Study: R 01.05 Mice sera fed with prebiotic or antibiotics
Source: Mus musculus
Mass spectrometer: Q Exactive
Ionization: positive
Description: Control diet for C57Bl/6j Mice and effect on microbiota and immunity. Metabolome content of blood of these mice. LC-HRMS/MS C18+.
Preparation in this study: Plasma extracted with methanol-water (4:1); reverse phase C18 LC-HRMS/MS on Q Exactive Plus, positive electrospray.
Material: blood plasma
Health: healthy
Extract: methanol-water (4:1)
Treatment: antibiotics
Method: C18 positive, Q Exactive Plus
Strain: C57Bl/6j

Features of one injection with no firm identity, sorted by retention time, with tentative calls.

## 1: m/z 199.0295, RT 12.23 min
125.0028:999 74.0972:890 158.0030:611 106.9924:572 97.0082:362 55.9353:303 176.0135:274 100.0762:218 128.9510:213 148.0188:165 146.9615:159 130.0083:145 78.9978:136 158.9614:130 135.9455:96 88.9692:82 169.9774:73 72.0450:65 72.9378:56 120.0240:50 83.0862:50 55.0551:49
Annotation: No annotation.

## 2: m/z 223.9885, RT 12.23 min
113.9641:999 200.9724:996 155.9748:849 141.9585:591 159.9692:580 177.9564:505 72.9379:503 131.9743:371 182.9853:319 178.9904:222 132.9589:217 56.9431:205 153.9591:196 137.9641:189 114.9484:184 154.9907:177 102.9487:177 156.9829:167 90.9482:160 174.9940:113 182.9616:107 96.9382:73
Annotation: Reads as inorganic or metal-containing ion. (p = 0.80)

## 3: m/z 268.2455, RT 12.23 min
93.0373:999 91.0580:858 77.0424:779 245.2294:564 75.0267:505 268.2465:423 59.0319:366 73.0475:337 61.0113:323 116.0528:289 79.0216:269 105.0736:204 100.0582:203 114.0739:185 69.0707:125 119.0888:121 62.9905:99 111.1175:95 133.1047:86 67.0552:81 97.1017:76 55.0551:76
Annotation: Unknown.

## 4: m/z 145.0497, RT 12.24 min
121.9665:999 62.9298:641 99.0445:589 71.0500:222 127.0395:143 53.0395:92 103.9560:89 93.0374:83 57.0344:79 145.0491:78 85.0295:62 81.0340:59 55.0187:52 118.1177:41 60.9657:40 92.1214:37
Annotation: Ion formula C6H9O4+; adduct and structure open. Some main peaks are unassigned, so the spectrum may be mixed.

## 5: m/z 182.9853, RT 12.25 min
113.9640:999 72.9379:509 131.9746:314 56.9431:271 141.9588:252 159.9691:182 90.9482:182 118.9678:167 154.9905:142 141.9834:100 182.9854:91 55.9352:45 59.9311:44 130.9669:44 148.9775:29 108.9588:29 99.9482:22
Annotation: Reads as inorganic or metal-containing ion. (p = 0.80)

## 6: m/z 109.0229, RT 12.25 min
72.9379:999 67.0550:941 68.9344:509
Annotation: Reads as inorganic or metal-containing ion. This scan alone may not settle the call. (p = 0.78)

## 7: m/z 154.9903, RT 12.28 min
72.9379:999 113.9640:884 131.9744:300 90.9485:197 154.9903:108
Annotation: Reads as inorganic or metal-containing ion. (p = 0.80)

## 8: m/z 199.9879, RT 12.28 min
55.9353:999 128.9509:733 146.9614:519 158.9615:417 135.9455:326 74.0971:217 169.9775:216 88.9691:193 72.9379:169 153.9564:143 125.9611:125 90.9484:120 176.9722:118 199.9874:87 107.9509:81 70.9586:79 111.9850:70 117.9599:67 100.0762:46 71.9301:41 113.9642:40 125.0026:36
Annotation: Reads as inorganic or metal-containing ion. (p = 0.80)
